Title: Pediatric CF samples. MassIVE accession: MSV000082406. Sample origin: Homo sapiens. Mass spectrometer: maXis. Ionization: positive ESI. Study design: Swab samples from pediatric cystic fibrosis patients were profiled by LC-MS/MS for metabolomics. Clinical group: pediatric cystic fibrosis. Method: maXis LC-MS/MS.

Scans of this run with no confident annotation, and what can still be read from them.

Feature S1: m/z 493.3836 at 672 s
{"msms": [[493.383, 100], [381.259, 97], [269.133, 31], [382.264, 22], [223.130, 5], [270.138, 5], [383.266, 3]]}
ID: Likely formula C28H54O5 ([M+Na]+, ion C28H54NaO5+). Estimated probability 0.84.
Possible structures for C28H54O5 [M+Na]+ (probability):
2-ethylhexyl 6-[6-(2-ethylhexoxy)-6-oxohexoxy]hexanoate, CCCCC(CC)COC(=O)CCCCCOCCCCCC(=O)OCC(CC)CCCC: 0.21
CCCCC(CC)COC(=O)CC(OCC(CC)CCCC)C(=O)OCC(CC)CCCC (in silico): 0.03
none of these: 0.76
Annotated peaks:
493.383 = C28H54NaO5+ (precursor)
381.259 = C20H38NaO5+
223.130 = C11H20NaO3+

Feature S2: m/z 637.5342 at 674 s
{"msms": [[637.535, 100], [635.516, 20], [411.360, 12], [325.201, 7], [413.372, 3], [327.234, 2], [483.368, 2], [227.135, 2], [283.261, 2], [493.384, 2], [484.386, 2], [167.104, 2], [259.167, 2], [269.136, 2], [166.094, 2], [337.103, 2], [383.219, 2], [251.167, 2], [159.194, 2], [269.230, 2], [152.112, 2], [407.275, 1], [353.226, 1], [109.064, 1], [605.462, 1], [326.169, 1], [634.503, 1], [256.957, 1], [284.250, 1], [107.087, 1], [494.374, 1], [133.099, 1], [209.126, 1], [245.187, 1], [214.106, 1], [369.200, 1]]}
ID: Best ion formula, uncertain: C39H73O6+. This scan alone may not settle the call.

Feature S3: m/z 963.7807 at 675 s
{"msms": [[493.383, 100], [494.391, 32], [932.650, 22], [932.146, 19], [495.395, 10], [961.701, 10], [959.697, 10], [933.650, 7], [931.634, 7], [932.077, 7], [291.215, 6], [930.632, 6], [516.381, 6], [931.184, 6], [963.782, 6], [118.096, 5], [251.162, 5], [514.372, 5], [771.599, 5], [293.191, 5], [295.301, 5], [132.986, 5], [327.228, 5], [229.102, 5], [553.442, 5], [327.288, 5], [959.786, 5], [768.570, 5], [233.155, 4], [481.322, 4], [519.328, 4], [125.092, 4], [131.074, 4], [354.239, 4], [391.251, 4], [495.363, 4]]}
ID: Best ion formula, uncertain: C56H108NaO10+. This ion alone may not settle the call. Estimated probability 0.63.
Annotated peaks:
963.782 = C56H108NaO10+ (precursor)
771.599 = C44H83O10+
553.442 = C31H62NaO6+
327.288 = C20H39O3+
291.215 = C15H31O5+
251.162 = C13H24NaO3+
125.092 = C6H14NaO+

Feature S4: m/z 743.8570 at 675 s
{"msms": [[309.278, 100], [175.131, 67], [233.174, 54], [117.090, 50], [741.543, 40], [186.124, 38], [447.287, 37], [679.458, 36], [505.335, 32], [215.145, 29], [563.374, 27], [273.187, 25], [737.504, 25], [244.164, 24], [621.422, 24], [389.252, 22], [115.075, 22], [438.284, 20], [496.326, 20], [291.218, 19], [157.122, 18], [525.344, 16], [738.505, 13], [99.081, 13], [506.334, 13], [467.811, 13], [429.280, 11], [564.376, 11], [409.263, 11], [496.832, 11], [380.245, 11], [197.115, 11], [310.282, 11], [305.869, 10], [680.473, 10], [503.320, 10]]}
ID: By mass alone: 157.122 C9H17O2+, 115.075 C6H11O2+. No confident formula. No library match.

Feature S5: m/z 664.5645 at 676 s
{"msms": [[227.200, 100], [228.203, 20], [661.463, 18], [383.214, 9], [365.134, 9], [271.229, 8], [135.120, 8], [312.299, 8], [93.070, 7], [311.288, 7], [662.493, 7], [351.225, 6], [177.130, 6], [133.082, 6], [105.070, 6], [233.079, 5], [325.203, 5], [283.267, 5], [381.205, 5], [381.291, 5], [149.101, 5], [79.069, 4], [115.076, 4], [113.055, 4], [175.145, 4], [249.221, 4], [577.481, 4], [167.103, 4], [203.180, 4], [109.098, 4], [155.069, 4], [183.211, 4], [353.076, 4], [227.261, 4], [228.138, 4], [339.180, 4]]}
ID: By mass alone: 105.070 C8H9+, 93.070 C7H9+. No confident formula. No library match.

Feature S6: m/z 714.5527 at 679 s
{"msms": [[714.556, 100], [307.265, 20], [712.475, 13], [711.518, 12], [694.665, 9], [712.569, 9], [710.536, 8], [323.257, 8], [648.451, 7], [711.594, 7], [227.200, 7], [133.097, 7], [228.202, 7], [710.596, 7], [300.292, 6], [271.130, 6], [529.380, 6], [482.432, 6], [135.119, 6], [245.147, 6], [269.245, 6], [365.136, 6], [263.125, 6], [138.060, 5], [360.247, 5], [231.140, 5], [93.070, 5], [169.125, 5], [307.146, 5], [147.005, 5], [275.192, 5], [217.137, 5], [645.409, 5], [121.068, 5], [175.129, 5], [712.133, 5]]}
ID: By mass alone: 133.097 C5H13N2O2+, 93.070 C7H9+. No confident formula. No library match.

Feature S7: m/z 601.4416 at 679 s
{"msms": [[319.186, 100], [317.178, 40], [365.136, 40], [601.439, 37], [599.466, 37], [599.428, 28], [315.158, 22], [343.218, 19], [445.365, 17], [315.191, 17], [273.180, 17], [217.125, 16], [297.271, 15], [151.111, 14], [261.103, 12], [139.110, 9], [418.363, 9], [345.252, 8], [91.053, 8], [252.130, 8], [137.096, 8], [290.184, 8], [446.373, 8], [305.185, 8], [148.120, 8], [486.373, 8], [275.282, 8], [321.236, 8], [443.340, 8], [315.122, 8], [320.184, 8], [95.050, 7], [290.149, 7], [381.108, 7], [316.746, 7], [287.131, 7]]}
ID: By mass alone: 137.096 C9H13O+, 91.053 C7H7+. No confident formula. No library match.

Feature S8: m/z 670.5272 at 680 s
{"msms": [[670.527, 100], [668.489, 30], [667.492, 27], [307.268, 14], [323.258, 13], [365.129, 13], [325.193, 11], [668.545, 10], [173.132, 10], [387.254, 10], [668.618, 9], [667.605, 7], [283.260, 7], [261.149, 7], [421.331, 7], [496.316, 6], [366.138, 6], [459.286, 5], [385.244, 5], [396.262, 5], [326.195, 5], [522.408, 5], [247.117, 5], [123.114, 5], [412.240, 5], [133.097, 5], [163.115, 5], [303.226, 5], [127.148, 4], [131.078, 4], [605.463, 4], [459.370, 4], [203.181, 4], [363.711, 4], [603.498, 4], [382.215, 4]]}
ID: By mass alone: 173.132 C13H17+, 133.097 C5H13N2O2+, 127.148 C9H19+. No confident formula. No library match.
